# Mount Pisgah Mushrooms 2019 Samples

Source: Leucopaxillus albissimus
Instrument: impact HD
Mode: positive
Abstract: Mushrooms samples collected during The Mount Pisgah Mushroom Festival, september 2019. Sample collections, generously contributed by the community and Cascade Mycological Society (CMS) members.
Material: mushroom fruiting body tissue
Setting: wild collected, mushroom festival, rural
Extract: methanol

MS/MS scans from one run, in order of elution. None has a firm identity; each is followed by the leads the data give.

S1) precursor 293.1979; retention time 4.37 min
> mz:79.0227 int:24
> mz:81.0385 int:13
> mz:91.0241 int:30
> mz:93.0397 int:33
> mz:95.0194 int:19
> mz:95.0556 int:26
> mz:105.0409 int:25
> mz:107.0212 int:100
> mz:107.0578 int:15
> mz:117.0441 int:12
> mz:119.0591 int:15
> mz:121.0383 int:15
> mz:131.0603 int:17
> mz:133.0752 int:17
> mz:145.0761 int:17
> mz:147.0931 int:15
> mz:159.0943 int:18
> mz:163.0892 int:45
Fragments with one fitting formula: 145.0761 C9H9N2+, 133.0752 C8H9N2+, 131.0603 C8H7N2+, 117.0441 C7H5N2+. Formula: undetermined. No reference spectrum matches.

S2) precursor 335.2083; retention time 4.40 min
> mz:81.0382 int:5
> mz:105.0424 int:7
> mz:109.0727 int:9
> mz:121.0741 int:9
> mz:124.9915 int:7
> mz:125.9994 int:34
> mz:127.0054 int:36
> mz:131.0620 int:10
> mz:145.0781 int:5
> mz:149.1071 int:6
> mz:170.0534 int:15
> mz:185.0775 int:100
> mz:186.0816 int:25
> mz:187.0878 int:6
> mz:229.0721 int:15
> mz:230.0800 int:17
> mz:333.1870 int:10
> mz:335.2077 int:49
Fragments with one fitting formula: 149.1071 C9H13N2+. Formula: undetermined. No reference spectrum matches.

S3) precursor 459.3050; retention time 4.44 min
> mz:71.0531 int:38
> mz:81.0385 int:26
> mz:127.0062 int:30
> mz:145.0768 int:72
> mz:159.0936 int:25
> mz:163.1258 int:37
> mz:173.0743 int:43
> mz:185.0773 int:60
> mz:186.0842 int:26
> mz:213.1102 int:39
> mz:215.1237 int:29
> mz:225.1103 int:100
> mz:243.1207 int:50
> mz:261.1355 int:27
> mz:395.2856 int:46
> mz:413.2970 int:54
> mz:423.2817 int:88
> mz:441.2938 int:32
Losses from the precursor: H2O to 441.2938, 2 H2O to 423.2817, CH2O2 to 413.2970. Formula: undetermined. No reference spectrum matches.

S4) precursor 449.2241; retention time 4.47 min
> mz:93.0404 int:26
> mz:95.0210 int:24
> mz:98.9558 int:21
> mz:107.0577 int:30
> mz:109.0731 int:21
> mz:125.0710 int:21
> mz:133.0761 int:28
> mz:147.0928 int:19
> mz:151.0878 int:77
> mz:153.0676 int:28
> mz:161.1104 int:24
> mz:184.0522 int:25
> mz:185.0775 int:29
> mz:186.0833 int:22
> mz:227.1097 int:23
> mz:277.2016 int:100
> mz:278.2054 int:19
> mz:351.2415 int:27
Fragments with one fitting formula: 133.0761 C8H9N2+, 125.0710 C6H9N2O+. Formula: undetermined. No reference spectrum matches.

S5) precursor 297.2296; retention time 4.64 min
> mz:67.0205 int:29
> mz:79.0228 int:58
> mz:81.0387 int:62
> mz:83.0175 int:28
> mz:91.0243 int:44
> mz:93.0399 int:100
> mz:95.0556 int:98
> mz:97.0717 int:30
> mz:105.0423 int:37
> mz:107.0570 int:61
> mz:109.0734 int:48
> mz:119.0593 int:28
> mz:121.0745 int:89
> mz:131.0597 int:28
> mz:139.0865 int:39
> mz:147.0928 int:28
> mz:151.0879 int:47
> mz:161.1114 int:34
Formula: undetermined. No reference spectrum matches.

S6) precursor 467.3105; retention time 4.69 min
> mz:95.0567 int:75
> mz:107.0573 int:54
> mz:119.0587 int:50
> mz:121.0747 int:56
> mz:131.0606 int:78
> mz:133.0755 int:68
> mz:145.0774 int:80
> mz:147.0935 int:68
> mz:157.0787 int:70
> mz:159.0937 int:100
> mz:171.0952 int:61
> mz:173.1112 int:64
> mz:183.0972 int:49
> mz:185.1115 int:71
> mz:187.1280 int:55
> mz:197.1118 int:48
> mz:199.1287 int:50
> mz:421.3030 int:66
Losses from the precursor: CH2O2 to 421.3030. Fragments with one fitting formula: 133.0755 C8H9N2+, 131.0606 C8H7N2+. Formula: undetermined. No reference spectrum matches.

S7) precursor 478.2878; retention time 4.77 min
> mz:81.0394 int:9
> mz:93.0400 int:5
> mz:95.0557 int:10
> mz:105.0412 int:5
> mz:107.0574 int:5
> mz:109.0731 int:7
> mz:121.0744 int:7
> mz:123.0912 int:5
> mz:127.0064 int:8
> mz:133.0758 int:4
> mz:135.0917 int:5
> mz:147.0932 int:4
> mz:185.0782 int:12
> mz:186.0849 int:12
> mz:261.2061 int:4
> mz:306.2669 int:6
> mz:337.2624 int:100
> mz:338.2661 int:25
Fragments with one fitting formula: 135.0917 C8H11N2+, 123.0912 C7H11N2+. Formula: undetermined. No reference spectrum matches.

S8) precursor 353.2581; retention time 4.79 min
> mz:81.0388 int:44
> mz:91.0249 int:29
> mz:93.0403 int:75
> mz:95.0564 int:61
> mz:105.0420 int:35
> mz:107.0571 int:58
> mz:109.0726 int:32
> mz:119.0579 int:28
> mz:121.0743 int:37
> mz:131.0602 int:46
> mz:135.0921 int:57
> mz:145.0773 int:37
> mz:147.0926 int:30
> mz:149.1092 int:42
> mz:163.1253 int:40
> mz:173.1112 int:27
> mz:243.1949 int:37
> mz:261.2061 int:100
Fragments with one fitting formula: 135.0921 C8H11N2+, 131.0602 C8H7N2+. Formula: undetermined. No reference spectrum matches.
